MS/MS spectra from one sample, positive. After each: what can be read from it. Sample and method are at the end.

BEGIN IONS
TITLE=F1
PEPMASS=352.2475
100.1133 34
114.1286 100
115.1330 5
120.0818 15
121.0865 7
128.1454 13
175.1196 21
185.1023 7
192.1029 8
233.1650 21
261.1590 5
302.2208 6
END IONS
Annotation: Best ion formula, uncertain: C20H34NO4+. This scan alone may not settle the call. (p = 0.68). RT = 210 s.
Assigned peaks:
192.1029 C11H14NO2+

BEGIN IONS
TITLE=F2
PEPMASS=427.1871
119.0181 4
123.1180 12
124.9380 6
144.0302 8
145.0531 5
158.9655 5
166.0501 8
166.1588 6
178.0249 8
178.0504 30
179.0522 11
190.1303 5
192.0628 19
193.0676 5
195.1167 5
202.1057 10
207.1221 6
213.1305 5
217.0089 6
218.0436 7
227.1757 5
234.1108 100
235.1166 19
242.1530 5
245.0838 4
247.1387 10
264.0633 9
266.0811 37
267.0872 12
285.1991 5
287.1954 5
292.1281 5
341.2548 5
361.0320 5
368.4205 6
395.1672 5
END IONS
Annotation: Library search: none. No formula scored well. By mass alone: 166.1588 C11H20N+, 144.0302 C5H6NO4+. RT = 236 s

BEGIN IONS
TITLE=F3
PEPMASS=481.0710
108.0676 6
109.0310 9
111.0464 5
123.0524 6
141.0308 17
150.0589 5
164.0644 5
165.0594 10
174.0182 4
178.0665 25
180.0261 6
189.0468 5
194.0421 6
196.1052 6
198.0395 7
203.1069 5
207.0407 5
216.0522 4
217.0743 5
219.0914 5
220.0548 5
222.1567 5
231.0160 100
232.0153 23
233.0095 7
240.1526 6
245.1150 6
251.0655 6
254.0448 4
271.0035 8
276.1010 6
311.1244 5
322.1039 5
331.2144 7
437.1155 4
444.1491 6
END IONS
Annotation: Likely formula C20H20N2O8S2 ([M+H]+, ion C20H21N2O8S2+). This scan alone may not settle the call. (p = 0.75). RT = 248 s.
Possible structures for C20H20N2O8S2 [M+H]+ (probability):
0.13 Gliovirin, COc1ccc(C2SSC34CC56OC5C=CC(O)C6ON3C(=O)C2NC4=O)c(O)c1OC
0.04 COc1ccc(C2SC3NC(=O)C4(CC56OC5C=CC(O)C6ON4C3=O)S2)c(O)c1OC
0.83 other
Assigned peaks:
109.0310 C3H9O2S+
150.0589 C5H12NO2S+
198.0395 C8H8NO5+
203.1069 C13H15O2+
207.0407 C9H7N2O4+
216.0522 C9H14NOS2+
219.0914 C15H11N2+
231.0160 C9H11O3S2+
254.0448 C14H8NO4+

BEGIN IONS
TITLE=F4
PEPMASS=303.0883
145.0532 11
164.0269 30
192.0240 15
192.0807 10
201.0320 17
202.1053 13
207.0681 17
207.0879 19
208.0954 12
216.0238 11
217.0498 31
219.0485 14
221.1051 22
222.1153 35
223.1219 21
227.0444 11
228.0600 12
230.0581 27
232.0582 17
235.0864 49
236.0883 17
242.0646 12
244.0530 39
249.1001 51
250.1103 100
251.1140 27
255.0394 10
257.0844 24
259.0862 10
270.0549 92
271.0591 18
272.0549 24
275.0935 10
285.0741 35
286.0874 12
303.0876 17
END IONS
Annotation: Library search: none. No formula scored well. Precursor loses CO to 275.0935, CH2O2 to 257.0844, HPO3 to 223.1219. RT = 199 s

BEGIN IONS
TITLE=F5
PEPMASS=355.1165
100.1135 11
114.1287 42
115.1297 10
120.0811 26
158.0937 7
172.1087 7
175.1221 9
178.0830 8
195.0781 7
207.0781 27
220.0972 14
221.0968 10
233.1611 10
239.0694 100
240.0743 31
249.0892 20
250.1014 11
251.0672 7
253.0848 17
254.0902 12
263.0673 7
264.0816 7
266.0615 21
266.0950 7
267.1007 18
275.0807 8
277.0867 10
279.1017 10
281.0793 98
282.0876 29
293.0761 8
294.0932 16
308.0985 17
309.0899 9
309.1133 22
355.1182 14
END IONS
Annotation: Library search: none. No formula scored well. Precursor loses CH2O2 to 309.1133. By mass alone: 120.0811 C8H10N+, 114.1287 C7H16N+. Possible markers: 120.0811 (phenylalanine immonium). RT = 218 s

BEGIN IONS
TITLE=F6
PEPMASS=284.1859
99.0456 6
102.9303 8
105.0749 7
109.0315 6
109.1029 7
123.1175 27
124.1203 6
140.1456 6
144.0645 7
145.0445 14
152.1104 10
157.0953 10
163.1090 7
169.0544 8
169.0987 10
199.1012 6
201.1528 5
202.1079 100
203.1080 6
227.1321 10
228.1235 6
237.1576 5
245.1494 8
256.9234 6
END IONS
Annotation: Best ion formula, uncertain: C15H26NO4+. (p = 0.61). RT = 224 s.
Assigned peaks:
123.1175 C9H15+
202.1079 C9H16NO4+
203.1080 C13H15O2+
228.1235 C11H18NO4+

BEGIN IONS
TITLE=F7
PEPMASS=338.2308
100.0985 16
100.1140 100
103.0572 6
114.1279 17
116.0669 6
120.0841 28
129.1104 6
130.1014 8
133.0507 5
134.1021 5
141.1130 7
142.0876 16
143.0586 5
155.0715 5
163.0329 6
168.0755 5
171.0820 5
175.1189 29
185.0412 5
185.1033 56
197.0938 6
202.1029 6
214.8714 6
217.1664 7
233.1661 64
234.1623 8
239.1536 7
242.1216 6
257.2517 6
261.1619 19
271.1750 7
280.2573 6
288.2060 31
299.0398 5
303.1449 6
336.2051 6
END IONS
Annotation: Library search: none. No formula scored well. By mass alone: 141.1130 C6H13N4+, 114.1279 C7H16N+. RT = 202 s

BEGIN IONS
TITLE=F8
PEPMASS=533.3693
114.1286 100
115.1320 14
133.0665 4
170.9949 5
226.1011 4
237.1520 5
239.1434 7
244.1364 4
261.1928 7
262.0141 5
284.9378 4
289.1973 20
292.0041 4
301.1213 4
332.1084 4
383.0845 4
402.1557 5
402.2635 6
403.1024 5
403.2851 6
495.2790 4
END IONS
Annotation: Best ion formula, uncertain: C29H49N4O5+. (p = 0.68). RT = 248 s.
Assigned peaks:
114.1286 C7H16N+
239.1434 C17H19O+
261.1928 C11H25N4O3+
402.2635 C24H36NO4+

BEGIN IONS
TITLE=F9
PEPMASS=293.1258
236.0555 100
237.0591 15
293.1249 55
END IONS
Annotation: [M+Na]+ of C16H18N2O2, probably Quinolactacin A, CCC(C)C1N=C(O)c2c1n(C)c1ccccc1c2=O. (p = 0.74). RT = 203 s.
Possible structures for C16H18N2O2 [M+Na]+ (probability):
0.74 Quinolactacin A, CCC(C)C1N=C(O)c2c1n(C)c1ccccc1c2=O
0.04 Quinolactacin E, CC(C)CC1NC(=O)c2c1n(C)c1ccccc1c2=O
0.22 other
Assigned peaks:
236.0555 C12H9N2NaO2+•
293.1249 C16H18N2NaO2+ (precursor)

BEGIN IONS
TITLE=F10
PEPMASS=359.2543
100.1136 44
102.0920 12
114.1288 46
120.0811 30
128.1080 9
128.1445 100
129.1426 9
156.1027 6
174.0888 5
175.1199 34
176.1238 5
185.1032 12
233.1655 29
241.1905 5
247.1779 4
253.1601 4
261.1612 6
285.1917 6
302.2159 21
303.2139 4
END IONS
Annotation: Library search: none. No formula scored well. By mass alone: 156.1027 C8H14NO2+, 128.1445 C8H18N+, 128.1080 C7H14NO+, 120.0811 C8H10N+, 114.1288 C7H16N+, 102.0920 C5H12NO+. Possible markers: 120.0811 (phenylalanine immonium). RT = 222 s

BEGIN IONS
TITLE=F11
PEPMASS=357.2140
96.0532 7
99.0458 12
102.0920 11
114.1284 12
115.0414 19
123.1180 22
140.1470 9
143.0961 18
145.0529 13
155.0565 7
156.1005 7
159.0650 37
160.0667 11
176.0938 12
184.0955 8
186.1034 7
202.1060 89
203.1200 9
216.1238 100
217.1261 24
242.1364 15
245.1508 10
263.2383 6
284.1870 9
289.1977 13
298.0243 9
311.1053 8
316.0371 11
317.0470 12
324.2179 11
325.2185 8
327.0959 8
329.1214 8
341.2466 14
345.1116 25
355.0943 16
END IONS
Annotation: Likely magnesium adduct ion: MgC17H34N2O2Cl+. (p = 0.51). RT = 202 s

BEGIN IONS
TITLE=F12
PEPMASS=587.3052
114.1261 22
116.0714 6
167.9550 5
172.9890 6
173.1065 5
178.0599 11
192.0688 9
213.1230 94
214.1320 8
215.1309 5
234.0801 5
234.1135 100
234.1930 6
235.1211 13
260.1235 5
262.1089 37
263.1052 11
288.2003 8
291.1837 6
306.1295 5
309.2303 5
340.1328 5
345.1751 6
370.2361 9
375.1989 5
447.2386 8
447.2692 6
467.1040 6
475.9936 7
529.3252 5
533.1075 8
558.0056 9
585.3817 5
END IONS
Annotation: Likely formula C30H42N4O8 ([M+H]+, ion C30H43N4O8+). Another ion of the same compound would help confirm this. (p = 0.77). RT = 240 s.
Assigned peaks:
116.0714 C5H10NO2+
213.1230 C10H17N2O3+
234.1135 C13H16NO3+
235.1211 C13H17NO3+•
260.1235 C10H18N3O5+
262.1089 C14H16NO4+
263.1052 C16H13N3O+•
447.2386 C25H35O7+

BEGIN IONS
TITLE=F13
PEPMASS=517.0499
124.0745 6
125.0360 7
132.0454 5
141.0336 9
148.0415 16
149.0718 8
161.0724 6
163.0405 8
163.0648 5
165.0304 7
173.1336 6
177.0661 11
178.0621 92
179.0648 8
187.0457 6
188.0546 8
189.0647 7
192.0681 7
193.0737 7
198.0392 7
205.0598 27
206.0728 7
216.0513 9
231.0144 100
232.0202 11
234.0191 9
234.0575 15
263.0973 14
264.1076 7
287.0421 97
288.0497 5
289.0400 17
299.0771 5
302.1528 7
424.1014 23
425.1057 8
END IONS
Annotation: Likely formula C20H21ClN2O8S2 ([M+H]+, ion C20H22ClN2O8S2+). Class: Phenols. (p = 0.80). RT = 224 s.
Possible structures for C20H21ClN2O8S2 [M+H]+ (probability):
0.41 COc1ccc(C2SSC34CC5(O)C(Cl)C=CC(O)C5ON3C(=O)C2NC4=O)c(O)c1OC
0.07 COc1cc(C2SSC34CC5(O)C(Cl)C=CC(O)C5ON3C(=O)C2NC4=O)cc(O)c1OC
0.06 COc1cc(OC)c(O)c(C2SSC34CC5(O)C(Cl)C=CC(O)C5ON3C(=O)C2NC4=O)c1
0.46 other
Assigned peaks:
125.0360 C4H10ClO2+
132.0454 C8H6NO+
149.0718 C8H9N2O+
161.0724 C8H14ClO+
165.0304 C7H5N2O3+
173.1336 C13H17+
177.0661 C9H9N2O2+
178.0621 C10H10O3+•
187.0457 C4H11O8+
193.0737 C7H14ClN2O2+
198.0392 C8H8NO5+
206.0728 C12H13ClN+
234.0575 C12H12NO2S+
264.1076 C10H18NO7+

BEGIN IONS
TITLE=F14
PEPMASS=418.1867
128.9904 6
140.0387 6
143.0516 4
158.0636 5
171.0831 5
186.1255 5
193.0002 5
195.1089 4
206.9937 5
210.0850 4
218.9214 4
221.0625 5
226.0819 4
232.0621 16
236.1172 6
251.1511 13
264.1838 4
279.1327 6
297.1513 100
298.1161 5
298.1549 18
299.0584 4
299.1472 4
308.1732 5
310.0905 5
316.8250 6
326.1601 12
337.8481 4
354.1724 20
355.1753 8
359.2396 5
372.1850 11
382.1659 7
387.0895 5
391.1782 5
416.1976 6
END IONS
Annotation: The ion is C22H28NO7+. This scan alone may not settle the call. RT = 235 s

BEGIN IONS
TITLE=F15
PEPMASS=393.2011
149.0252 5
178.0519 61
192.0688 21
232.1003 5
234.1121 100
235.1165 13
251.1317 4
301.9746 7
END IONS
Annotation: Best ion formula, uncertain: C20H29N2O6+. (p = 0.66). RT = 239 s.
Assigned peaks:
192.0688 C13H8N2+•
234.1121 C13H16NO3+

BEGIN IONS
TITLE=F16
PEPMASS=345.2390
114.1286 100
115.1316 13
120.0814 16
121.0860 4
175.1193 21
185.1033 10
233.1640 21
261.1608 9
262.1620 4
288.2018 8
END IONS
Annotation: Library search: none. Tentative formulas, best first: C17H33N2O5+ (48% of fragment height). By mass alone: 120.0814 C8H10N+, 114.1286 C7H16N+. Possible markers: 120.0814 (phenylalanine immonium). RT = 200 s

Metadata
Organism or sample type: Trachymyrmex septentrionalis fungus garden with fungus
Mass spectrometer: maXis
Material: fungus garden
Extract: dichloromethane-methanol 2:1
Method: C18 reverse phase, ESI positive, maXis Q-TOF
Strain: JKS1884
Project: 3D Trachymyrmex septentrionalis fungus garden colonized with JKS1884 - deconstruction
